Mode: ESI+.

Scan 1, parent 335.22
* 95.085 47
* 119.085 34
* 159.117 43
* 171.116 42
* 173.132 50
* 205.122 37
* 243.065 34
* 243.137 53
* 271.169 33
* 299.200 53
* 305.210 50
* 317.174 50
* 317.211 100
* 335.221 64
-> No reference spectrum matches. Formula: undetermined. By mass alone: 173.132 C13H17+, 171.116 C13H15+, 159.117 C12H15+, 119.085 C9H11+, 95.085 C7H11+. Retention 8.0 min.

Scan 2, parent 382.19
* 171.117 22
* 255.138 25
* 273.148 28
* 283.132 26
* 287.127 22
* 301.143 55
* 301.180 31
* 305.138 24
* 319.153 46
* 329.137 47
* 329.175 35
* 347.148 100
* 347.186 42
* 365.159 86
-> Likely metal adduct ion. Retention 6.0 min.

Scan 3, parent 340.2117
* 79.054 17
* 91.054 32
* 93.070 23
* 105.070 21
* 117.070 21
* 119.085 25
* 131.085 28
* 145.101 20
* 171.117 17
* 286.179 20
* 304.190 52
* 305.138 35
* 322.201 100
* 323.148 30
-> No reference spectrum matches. Formula: undetermined. By mass alone: 131.085 C10H11+, 119.085 C9H11+, 117.070 C9H9+, 105.070 C8H9+, 93.070 C7H9+, 91.054 C7H7+, 79.054 C6H7+. Retention 6.2 min.

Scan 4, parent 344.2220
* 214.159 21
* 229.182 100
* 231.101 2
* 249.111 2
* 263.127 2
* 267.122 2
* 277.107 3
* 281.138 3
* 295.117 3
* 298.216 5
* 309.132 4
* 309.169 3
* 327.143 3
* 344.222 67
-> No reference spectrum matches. Formula: undetermined. Retention 6.2 min.

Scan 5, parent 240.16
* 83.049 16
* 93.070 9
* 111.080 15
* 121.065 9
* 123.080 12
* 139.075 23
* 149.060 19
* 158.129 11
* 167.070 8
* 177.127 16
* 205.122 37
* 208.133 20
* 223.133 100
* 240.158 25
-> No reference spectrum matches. Formula: undetermined. By mass alone: 123.080 C8H11O+, 121.065 C8H9O+, 111.080 C7H11O+, 93.070 C7H9+, 83.049 C5H7O+. Retention 6.3 min.

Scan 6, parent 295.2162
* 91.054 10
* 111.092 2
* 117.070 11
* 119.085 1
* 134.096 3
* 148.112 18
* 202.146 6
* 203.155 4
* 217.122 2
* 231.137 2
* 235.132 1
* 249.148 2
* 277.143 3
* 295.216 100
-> Possibly a dimer of the ion at 148.112. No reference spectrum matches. Formula: undetermined. By mass alone: 148.112 C10H14N+, 134.096 C9H12N+, 119.085 C9H11+, 117.070 C9H9+, 111.092 C6H11N2+, 91.054 C7H7+. Retention 6.7 min.

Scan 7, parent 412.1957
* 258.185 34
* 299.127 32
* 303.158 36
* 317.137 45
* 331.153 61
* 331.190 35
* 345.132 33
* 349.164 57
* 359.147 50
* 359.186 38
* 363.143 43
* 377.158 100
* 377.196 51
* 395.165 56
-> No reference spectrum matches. Formula: undetermined. Retention 6.8 min.

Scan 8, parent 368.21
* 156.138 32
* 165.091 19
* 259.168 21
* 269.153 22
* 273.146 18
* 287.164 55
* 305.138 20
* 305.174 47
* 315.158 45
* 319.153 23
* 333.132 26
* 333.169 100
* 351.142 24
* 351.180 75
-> Likely calcium adduct ion: CaC18H34NO4+. Retention 6.8 min.

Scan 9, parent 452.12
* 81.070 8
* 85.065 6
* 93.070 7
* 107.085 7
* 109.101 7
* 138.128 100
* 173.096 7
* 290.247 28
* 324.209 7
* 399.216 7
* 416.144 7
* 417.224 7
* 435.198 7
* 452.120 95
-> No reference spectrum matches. Formula: undetermined. By mass alone: 138.128 C9H16N+, 109.101 C8H13+, 107.085 C8H11+, 93.070 C7H9+, 85.065 C5H9O+, 81.070 C6H9+. Retention 8.6 min.

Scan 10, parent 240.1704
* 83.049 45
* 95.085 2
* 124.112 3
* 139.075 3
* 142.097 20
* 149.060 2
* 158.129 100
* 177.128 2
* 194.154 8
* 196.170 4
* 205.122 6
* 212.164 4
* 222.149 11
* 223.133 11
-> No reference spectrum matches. Formula: undetermined. By mass alone: 158.129 C7H16N3O+, 142.097 C6H12N3O+, 83.049 C5H7O+. Retention 6.2 min.

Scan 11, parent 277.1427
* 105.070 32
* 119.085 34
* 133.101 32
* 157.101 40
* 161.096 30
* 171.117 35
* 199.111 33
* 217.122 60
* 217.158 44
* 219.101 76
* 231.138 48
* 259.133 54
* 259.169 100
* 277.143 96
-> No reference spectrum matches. Formula: undetermined. By mass alone: 171.117 C13H15+, 157.101 C12H13+, 119.085 C9H11+, 105.070 C8H9+. Retention 8.7 min.

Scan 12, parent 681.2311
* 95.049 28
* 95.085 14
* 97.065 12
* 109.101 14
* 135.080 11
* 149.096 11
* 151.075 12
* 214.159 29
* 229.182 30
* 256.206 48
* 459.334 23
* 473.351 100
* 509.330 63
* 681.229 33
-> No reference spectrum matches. Formula: undetermined. By mass alone: 149.096 C10H13O+, 109.101 C8H13+, 97.065 C6H9O+, 95.085 C7H11+, 95.049 C6H7O+. Retention 9.4 min.

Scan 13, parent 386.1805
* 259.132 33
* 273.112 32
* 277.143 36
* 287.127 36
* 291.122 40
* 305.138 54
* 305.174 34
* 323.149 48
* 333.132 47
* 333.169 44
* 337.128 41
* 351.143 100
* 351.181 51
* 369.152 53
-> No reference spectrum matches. Formula: undetermined. Retention 6.0 min.

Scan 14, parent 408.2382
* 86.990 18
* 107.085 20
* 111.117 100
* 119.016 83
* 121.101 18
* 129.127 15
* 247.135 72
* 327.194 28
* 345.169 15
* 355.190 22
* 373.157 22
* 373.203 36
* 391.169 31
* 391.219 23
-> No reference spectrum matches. Formula: undetermined. By mass alone: 129.127 C8H17O+, 121.101 C9H13+, 111.117 C8H15+, 107.085 C8H11+. Retention 8.0 min.

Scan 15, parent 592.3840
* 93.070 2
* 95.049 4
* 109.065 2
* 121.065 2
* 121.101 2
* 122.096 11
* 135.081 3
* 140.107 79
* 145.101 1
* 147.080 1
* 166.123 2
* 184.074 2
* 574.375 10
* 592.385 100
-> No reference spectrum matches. Formula: undetermined. By mass alone: 140.107 C8H14NO+, 122.096 C8H12N+. Retention 6.0 min.

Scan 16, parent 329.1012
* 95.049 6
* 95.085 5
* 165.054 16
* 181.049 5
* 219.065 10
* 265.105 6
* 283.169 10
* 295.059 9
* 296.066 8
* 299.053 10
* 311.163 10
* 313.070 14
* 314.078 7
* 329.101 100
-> Possibly a dimer of the ion at 165.054. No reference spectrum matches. Formula: undetermined. By mass alone: 95.085 C7H11+, 95.049 C6H7O+. Retention 8.2 min.

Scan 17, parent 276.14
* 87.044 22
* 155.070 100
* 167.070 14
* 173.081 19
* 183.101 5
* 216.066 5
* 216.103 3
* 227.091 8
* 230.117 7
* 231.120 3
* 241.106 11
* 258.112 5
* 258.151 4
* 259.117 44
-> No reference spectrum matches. Formula: undetermined. Retention 6.8 min.

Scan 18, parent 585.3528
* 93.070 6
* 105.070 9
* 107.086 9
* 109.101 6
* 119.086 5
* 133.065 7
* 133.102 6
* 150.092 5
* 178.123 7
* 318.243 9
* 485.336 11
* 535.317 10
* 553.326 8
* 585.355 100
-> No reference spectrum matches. Formula: undetermined. By mass alone: 150.092 C9H12NO+, 119.086 C9H11+, 109.101 C8H13+, 107.086 C8H11+, 105.070 C8H9+, 93.070 C7H9+. Retention 7.4 min.

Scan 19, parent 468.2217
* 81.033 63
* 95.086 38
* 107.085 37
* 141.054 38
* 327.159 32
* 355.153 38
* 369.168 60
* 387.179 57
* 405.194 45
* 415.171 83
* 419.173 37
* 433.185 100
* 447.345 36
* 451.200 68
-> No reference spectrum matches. Formula: undetermined. By mass alone: 107.085 C8H11+, 95.086 C7H11+, 81.033 C5H5O+. Retention 6.5 min.

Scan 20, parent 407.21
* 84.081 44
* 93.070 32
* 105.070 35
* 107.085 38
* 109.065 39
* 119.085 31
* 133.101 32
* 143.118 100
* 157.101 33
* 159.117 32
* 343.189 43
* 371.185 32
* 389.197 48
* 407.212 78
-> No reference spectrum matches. Formula: undetermined. By mass alone: 159.117 C12H15+, 157.101 C12H13+, 143.118 C7H15N2O+, 119.085 C9H11+, 109.065 C7H9O+, 107.085 C8H11+, 105.070 C8H9+, 93.070 C7H9+, 84.081 C5H10N+. Retention 7.3 min.

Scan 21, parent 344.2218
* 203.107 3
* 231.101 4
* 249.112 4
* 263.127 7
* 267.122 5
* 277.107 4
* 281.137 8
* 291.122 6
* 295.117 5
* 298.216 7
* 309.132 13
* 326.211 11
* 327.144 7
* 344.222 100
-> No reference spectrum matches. Formula: undetermined. Retention 5.7 min.

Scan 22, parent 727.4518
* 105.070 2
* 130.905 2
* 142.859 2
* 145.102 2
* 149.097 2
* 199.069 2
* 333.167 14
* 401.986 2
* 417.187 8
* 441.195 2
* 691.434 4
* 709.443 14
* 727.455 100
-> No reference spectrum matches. Formula: undetermined. By mass alone: 105.070 C8H9+. Retention 9.2 min.

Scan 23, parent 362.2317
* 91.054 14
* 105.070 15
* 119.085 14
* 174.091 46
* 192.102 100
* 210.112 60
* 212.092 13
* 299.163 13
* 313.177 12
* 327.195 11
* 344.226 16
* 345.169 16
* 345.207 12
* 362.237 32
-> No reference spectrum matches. Formula: undetermined. By mass alone: 119.085 C9H11+, 105.070 C8H9+, 91.054 C7H7+. Retention 9.2 min.

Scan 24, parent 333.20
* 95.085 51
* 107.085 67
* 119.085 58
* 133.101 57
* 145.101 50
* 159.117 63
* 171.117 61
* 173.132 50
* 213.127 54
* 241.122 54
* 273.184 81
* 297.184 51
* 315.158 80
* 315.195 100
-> Likely calcium adduct ion: CaC15H35NO2S+. Retention 9.2 min.

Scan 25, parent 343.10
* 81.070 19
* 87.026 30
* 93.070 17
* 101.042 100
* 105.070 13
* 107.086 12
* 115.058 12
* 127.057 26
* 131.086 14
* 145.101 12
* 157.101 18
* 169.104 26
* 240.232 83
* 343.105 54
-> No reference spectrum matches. Formula: undetermined. By mass alone: 157.101 C12H13+, 131.086 C10H11+, 107.086 C8H11+, 105.070 C8H9+, 93.070 C7H9+, 81.070 C6H9+. Retention 8.6 min.

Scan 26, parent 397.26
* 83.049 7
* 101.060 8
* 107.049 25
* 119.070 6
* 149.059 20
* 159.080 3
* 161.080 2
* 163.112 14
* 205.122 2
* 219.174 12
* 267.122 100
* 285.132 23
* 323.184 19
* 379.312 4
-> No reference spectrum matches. Formula: undetermined. By mass alone: 163.112 C11H15O+, 119.070 C5H11O3+, 107.049 C7H7O+, 101.060 C5H9O2+, 83.049 C5H7O+. Retention 9.3 min.

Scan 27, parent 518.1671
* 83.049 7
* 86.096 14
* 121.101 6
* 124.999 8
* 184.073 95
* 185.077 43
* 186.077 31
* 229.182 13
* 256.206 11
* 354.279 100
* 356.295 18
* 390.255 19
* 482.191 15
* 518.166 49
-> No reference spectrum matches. Formula: undetermined. By mass alone: 121.101 C9H13+, 86.096 C5H12N+, 83.049 C5H7O+. Retention 9.4 min.

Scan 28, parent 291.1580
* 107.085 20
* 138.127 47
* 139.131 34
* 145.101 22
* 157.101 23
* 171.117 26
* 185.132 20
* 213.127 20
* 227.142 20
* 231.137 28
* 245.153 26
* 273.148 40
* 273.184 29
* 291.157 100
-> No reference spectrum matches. Formula: undetermined. By mass alone: 171.117 C13H15+, 157.101 C12H13+, 138.127 C9H16N+, 107.085 C8H11+. Retention 7.1 min.

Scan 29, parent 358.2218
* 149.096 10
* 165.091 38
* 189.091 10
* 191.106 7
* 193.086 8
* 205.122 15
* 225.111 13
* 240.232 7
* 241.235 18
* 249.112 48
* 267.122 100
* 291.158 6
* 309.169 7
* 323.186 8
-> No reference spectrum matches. Formula: undetermined. By mass alone: 149.096 C10H13O+. Retention 9.2 min.
